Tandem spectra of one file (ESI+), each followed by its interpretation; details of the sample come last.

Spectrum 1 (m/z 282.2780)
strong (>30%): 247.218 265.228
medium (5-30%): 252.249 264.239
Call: The ion is C18H36NO+. A better scan would help confirm this. Much of the strong signal is not assigned to this ion. Retention 1031 s.

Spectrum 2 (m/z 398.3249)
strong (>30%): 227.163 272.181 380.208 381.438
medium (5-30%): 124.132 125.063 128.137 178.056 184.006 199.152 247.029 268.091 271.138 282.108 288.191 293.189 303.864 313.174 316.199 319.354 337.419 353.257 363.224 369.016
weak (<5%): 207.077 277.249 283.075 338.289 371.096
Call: Ion formula probably C23H44NO4+. Much of the strong signal is not assigned to this ion. Retention 1034 s.

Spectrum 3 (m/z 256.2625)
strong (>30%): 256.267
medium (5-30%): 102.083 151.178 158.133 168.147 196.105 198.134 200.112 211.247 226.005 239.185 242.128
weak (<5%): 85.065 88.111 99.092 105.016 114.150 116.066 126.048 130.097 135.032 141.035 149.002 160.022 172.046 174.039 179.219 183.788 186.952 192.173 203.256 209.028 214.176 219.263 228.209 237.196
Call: Small ions: 85.065 C5H9O+. Retention 1035 s.

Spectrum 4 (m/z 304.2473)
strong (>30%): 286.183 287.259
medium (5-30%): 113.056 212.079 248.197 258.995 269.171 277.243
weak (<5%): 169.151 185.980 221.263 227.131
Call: Ion formula probably C16H34NO4+. A better scan would help confirm this. Much of the strong signal is not assigned to this ion. Retention 1040 s.

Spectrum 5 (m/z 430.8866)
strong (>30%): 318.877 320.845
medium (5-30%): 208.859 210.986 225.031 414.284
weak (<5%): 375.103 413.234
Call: Reads as inorganic or metal-containing ion. A better scan would help confirm this. Estimated probability 0.78. Retention 1043 s.

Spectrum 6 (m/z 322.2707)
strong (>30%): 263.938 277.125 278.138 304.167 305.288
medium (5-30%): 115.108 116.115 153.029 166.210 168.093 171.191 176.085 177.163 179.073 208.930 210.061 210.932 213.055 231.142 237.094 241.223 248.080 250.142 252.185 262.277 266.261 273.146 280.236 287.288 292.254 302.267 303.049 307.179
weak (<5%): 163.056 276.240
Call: Ion formula probably C18H37NNaO2+. Another ion of the same compound would help confirm this. Retention 1044 s.

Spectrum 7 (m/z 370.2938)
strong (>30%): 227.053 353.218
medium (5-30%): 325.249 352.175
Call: The ion is C21H40NO4+. A better scan would help confirm this. Much of the strong signal is not assigned to this ion. Retention 1045 s.

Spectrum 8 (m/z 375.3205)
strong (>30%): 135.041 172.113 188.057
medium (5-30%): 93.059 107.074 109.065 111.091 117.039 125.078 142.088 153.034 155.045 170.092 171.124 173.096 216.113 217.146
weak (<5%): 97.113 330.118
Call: Small ions: 170.092 C7H12N3O2+, 111.091 C6H11N2+, 109.065 C7H9O+. Retention 1048 s.

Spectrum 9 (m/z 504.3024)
strong (>30%): 363.264 [C19H40O4P+]
medium (5-30%): 486.304 487.244
Call: Ion formula probably C23H48NNaO7P+. A better scan would help confirm this. Estimated probability 0.73. Retention 1051 s.

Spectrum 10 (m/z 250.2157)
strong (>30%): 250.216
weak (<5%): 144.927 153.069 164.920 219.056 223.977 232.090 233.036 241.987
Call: Ion formula probably C16H28NO+. A better scan would help confirm this. Retention 1051 s.

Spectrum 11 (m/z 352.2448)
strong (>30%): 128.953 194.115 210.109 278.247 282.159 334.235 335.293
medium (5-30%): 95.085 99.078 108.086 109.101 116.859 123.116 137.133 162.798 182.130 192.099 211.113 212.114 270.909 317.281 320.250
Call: Neutral losses: H2O to 334.235. Small ions: 137.133 C10H17+, 123.116 C9H15+, 109.101 C8H13+, 95.085 C7H11+. Retention 1056 s.

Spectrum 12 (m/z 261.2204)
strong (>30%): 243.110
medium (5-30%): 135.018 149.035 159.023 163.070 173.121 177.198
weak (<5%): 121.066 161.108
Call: Ion formula probably C18H29O+. A better scan would help confirm this. Much of the strong signal is not assigned to this ion. Retention 1063 s.

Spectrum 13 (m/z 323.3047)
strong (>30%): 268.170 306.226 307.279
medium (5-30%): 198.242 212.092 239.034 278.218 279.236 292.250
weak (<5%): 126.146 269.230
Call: The ion is C20H39N2O+. A better scan would help confirm this. Much of the strong signal is not assigned to this ion. Retention 1065 s.

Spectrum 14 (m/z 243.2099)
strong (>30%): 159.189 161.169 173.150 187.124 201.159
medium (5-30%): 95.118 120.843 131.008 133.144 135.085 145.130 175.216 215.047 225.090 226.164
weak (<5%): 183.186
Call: Ion formula probably C18H27+. Another ion of the same compound would help confirm this. Much of the strong signal is not assigned to this ion. Retention 1067 s.

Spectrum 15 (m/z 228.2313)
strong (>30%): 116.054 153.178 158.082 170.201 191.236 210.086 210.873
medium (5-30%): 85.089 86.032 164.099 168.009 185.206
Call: The ion is C14H30NO+. A better scan would help confirm this. Much of the strong signal is not assigned to this ion. Retention 1070 s.

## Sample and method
Species: Mus musculus
Instrument: LTQ Orbitrap Velos
Preparation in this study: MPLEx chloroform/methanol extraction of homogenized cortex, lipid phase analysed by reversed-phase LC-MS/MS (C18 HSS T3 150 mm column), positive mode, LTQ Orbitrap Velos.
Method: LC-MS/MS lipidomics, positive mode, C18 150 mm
Extract: MPLEx chloroform/methanol, lipid phase
Material: brain cortex
Strain: C57BL/6J
Time: 1 days
Treatment: wild-type West Nile virus
Dataset: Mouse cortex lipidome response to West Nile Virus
